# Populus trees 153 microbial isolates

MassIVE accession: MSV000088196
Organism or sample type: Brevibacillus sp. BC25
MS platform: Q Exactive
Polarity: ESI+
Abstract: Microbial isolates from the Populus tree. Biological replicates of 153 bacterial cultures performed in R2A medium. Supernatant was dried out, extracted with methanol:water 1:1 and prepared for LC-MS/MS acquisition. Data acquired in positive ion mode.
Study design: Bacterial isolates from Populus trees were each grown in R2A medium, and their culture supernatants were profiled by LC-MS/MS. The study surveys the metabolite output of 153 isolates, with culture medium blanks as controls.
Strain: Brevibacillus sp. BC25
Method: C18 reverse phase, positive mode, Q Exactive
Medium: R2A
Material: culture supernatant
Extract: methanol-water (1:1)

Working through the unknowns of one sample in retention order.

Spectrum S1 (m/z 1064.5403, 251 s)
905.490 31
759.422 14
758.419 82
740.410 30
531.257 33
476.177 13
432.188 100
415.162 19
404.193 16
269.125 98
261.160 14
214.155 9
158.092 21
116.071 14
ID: Low-mass fragments fit 158.092 C6H12N3O2+, 116.071 C5H10NO2+. Formula: undetermined. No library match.

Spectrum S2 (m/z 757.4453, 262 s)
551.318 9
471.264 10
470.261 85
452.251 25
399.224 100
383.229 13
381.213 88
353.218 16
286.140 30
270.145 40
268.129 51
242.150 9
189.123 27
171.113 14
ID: Low-mass fragments fit 171.113 C8H15N2O2+. Formula: undetermined. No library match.

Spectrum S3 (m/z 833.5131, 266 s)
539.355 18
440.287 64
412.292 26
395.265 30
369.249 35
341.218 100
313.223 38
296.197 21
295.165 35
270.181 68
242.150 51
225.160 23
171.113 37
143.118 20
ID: Low-mass fragments fit 171.113 C8H15N2O2+, 143.118 C7H15N2O+. Formula: undetermined. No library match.

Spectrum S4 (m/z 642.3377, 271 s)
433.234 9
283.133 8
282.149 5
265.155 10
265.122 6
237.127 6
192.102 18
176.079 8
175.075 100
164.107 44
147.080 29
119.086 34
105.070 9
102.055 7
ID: Low-mass fragments fit 164.107 C10H14NO+, 119.086 C9H11+, 105.070 C8H9+, 102.055 C4H8NO2+. Formula: undetermined. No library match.

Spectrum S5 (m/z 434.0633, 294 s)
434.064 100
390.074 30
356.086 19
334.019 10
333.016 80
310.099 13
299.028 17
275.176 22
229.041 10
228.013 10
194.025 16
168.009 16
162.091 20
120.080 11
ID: Neutral losses: CO2 to 390.074. Likely formula C17H21N3O3S3 ([M+Na]+, ion C17H21N3NaO3S3+). This ion alone may not settle the call.

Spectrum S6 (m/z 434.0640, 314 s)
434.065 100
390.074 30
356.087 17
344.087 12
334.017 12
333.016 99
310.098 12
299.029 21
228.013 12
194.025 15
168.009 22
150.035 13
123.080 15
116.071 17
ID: Neutral losses: CO2 to 390.074. Likely formula C17H21N3O3S3 ([M+Na]+, ion C17H21N3NaO3S3+). This ion alone may not settle the call.

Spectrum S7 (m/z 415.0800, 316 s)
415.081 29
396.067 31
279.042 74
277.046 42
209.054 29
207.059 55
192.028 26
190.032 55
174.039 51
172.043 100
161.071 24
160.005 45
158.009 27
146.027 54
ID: Formula: undetermined. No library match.

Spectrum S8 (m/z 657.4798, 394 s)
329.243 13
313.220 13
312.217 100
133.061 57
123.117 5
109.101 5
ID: Likely formula C17H32N2O4 ([2M+H]+, ion C34H65N4O8+). Likely class: Carboxylic acids and derivatives. This ion alone may not settle the call.

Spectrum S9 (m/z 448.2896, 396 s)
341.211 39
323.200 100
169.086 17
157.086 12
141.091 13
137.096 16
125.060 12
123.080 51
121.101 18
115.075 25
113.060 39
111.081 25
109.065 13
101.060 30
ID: Likely formula C22H38O8 ([M+NH4]+, ion C22H42NO8+).
